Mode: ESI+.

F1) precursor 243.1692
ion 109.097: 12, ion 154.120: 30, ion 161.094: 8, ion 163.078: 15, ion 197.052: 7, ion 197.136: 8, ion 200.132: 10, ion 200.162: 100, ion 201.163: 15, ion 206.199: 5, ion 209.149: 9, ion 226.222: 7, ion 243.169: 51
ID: Best ion formula, uncertain: C12H23N2O3+. This scan alone may not settle the call. RT 3.6 min.
Peak formulas, by exact mass: 200.162: C11H22NO2+ (HNCO lost); 243.169: C12H23N2O3+ precursor

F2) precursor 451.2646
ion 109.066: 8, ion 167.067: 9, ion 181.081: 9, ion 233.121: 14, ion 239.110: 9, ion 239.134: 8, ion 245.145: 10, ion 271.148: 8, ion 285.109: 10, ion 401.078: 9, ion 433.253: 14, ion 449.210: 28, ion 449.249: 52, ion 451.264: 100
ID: Mass differences fit H2O to 433.253. Small ions: 109.066 C7H9O+. RT 3.6 min.

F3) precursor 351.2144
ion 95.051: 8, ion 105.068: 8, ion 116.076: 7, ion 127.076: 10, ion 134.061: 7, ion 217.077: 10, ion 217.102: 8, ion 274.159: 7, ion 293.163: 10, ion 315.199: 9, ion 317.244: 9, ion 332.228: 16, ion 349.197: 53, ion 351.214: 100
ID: Best ion formula, uncertain: C20H31O5+. This scan alone may not settle the call. RT 3.6 min.

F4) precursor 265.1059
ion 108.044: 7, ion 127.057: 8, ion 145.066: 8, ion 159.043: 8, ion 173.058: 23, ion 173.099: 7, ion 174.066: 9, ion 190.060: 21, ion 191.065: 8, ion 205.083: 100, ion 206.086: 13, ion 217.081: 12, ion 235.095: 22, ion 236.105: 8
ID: The ion is C14H17O5+. This scan alone may not settle the call. Some main peaks are unassigned, so the spectrum may be mixed. RT 3.6 min.

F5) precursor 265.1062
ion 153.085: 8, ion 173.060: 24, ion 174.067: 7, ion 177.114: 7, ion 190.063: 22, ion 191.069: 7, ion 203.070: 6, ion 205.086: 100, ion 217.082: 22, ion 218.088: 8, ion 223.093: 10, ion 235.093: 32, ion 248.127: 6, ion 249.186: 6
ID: The ion is C14H17O5+. This scan alone may not settle the call. RT 3.6 min.
Peak formulas, by exact mass: 173.060: C11H9O2+ (C3H8O3 lost); 203.070: C12H11O3+ (C2H6O2 lost); 205.086: C12H13O3+ (C2H4O2 lost)

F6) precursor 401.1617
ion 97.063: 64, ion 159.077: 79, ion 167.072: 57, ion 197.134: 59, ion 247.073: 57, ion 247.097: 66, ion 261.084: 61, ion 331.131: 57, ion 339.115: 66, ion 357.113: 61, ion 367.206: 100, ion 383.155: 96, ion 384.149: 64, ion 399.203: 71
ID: The ion is C22H25O7+. This scan alone may not settle the call. Some main peaks are unassigned, so the spectrum may be mixed. RT 3.6 min.

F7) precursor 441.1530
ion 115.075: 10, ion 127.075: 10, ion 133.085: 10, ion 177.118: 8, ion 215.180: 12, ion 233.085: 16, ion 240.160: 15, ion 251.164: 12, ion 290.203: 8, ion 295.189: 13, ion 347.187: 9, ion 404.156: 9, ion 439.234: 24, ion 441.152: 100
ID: Best ion formula, uncertain: C22H26NaO8+. This scan alone may not settle the call. RT 3.6 min.

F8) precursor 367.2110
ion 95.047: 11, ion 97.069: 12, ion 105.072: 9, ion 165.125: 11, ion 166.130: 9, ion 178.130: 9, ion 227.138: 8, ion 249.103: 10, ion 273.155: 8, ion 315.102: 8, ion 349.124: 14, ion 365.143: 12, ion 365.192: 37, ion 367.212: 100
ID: Best ion formula, uncertain: C20H31O6+. RT 3.6 min.

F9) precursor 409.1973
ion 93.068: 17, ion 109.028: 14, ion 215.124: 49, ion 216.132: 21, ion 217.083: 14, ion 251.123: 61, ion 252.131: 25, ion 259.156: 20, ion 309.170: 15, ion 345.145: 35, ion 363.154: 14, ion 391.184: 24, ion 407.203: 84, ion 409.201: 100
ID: Best ion formula, uncertain: C23H30NaO5+. This scan alone may not settle the call. RT 3.7 min.

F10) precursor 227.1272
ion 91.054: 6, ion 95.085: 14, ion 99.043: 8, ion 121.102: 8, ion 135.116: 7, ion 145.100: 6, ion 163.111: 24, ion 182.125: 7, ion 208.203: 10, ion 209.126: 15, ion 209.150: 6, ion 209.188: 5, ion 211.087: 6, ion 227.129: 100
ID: Mass differences fit CH2O2 + H2O to 163.111, C5H8O4 to 95.085. Small ions: 121.102 C9H13+, 95.085 C7H11+, 91.054 C7H7+. Often a marker: 91.054 (benzyl or tropylium); isomers are possible. RT 3.7 min.

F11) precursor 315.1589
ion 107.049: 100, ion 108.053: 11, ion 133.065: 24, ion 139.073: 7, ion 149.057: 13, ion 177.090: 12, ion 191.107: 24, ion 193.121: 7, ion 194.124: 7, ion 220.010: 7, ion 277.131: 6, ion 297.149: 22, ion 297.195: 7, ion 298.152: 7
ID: Likely formula C19H22O4 ([M+H]+, ion C19H23O4+). RT 3.7 min.
Peak formulas, by exact mass: 107.049: C7H7O+; 133.065: C9H9O+ (C10H14O3 lost); 177.090: C11H13O2+ (C8H10O2 lost); 191.107: C12H15O2+ (C7H8O2 lost); 193.121: C12H17O2+ (C7H6O2 lost); 297.149: C19H21O3+ (H2O lost)

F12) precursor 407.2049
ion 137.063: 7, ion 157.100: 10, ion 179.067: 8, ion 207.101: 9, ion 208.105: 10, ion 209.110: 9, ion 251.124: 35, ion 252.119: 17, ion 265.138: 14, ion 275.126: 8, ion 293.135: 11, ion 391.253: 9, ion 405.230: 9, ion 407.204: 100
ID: Best ion formula, uncertain: C22H31O7+. This scan alone may not settle the call. RT 3.7 min.

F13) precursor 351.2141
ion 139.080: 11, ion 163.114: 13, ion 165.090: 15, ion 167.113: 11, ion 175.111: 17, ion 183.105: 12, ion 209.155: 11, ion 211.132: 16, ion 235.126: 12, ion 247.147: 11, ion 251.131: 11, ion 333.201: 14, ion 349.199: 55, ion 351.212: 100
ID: Best ion formula, uncertain: C20H31O5+. This scan alone may not settle the call. RT 3.7 min.

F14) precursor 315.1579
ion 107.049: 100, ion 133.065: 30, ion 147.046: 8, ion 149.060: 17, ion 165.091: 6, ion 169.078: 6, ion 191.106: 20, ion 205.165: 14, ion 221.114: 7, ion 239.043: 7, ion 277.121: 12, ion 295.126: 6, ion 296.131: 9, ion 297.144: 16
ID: Likely formula C19H22O4 ([M+H]+, ion C19H23O4+). RT 3.7 min.
Peak formulas, by exact mass: 107.049: C7H7O+; 133.065: C9H9O+ (C10H14O3 lost); 149.060: C9H9O2+ (C10H14O2 lost); 165.091: C10H13O2+ (C9H10O2 lost); 191.106: C12H15O2+ (C7H8O2 lost)

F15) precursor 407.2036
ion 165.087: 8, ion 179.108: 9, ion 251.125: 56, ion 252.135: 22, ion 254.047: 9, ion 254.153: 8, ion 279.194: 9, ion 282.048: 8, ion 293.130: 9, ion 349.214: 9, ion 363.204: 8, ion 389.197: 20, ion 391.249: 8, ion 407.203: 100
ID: Best ion formula, uncertain: C22H31O7+. This scan alone may not settle the call. RT 3.7 min.
Peak formulas, by exact mass: 251.125: C14H19O4+ (C8H12O3 lost); 279.194: C17H27O3+ (C5H4O4 lost); 389.197: C22H29O6+ (H2O lost); 407.203: C22H31O7+ precursor

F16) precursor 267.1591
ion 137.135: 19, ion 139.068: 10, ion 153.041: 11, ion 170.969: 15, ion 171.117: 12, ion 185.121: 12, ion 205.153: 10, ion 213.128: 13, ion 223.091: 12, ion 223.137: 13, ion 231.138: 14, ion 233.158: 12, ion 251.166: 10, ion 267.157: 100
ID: The ion is C15H23O4+. This scan alone may not settle the call. RT 3.7 min.

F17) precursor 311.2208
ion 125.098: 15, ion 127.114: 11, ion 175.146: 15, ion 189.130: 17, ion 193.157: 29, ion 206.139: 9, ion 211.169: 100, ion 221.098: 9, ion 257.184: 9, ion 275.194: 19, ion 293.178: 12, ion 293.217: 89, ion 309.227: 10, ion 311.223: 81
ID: Best ion formula, uncertain: C18H31O4+. RT 3.8 min.

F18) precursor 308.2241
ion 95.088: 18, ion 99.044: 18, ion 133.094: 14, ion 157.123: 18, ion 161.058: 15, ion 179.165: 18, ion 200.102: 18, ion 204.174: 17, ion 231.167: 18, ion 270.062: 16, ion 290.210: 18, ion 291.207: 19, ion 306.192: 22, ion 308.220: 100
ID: The ion is C18H30NO3+. This scan alone may not settle the call. RT 3.8 min.

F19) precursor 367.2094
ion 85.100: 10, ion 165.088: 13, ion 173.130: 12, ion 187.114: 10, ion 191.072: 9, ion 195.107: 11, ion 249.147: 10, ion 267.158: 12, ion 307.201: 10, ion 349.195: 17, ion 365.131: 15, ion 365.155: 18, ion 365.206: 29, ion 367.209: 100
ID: Best ion formula, uncertain: C20H31O6+. This scan alone may not settle the call. RT 3.8 min.

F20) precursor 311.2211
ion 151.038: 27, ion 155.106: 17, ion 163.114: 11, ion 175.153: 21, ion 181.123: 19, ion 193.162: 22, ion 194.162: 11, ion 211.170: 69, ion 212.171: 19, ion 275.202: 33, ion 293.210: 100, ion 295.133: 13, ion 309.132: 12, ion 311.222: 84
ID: Likely formula C18H30O4 ([M+H]+, ion C18H31O4+). RT 3.8 min.
Peak formulas, by exact mass: 151.038: C8H7O3+ (C10H24O lost); 155.106: C9H15O2+ (C9H16O2 lost); 181.123: C11H17O2+ (C7H14O2 lost); 211.170: C13H23O2+ (C5H8O2 lost); 275.202: C18H27O2+ (2 H2O lost); 293.210: C18H29O3+ (H2O lost); 311.222: C18H31O4+ precursor

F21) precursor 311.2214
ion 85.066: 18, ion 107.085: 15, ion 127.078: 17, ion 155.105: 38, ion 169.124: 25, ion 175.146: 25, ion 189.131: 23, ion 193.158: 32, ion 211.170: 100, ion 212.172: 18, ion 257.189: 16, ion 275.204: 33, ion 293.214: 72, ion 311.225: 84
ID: Mass differences fit 3 H2O to 257.189. Small ions: 107.085 C8H11+. RT 3.8 min.

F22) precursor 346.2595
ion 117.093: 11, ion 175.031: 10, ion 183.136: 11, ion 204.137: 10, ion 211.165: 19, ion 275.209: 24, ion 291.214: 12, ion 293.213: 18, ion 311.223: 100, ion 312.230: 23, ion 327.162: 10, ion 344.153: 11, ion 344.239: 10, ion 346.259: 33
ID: The ion is C18H36NO5+. This scan alone may not settle the call. RT 3.8 min.
Peak formulas, by exact mass: 183.136: C11H19O2+ (C7H17NO3 lost); 291.214: C15H31O5+ (C3H5N lost); 311.223: C18H31O4+ (H2O + NH3 lost); 346.259: C18H36NO5+ precursor

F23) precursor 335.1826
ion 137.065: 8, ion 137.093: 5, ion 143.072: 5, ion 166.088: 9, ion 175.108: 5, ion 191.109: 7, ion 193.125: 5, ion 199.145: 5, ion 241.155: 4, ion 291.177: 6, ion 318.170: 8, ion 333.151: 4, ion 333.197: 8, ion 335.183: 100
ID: Best ion formula, uncertain: C17H28NaO5+. This scan alone may not settle the call. RT 3.8 min.

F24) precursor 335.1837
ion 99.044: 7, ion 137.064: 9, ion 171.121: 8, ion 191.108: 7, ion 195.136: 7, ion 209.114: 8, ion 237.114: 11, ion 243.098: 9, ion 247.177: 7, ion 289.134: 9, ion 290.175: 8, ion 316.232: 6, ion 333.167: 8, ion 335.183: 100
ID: Best ion formula, uncertain: C17H28NaO5+. This scan alone may not settle the call. RT 3.8 min.

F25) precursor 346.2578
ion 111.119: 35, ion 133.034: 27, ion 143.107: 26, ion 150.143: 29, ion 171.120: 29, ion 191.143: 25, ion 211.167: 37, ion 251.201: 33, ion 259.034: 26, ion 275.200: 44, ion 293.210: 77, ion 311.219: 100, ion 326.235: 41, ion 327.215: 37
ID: Best ion formula, uncertain: C18H36NO5+. RT 3.9 min.

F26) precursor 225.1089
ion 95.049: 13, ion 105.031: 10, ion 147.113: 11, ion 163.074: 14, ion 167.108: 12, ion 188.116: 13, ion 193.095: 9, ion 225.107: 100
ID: Best ion formula, uncertain: C10H18NaO4+. This scan alone may not settle the call. RT 3.9 min.
Peak formulas, by exact mass: 95.049: C6H7O+ (C4H11NaO3 lost); 105.031: C5H6NaO+ (C5H12O3 lost); 225.107: C10H18NaO4+ precursor

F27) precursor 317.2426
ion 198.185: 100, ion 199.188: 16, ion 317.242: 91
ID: Formula candidates: C16H33N2O4+, score 0.50. RT 3.9 min.

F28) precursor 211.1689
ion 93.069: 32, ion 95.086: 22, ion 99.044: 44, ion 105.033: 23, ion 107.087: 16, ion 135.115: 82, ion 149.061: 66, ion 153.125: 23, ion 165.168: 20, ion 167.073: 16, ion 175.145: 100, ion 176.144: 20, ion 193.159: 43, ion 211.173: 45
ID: The ion is C13H23O2+. This scan alone may not settle the call. RT 3.9 min.

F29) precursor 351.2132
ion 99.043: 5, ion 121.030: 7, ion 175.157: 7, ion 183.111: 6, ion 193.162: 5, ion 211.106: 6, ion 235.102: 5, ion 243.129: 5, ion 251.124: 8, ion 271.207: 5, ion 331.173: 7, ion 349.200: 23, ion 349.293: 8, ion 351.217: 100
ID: Best ion formula, uncertain: C20H31O5+. This scan alone may not settle the call. RT 3.9 min.

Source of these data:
Organism or sample type: Homo sapiens
Mass spectrometer: maXis
Preparation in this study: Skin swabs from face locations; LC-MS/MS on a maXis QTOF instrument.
Sample: material: facial skin swab; treatment: Colgate facial cleanser; time: day 1, 24 hours after first use
Title: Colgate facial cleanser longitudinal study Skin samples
Keywords: Facial cleanser, skin, temporal
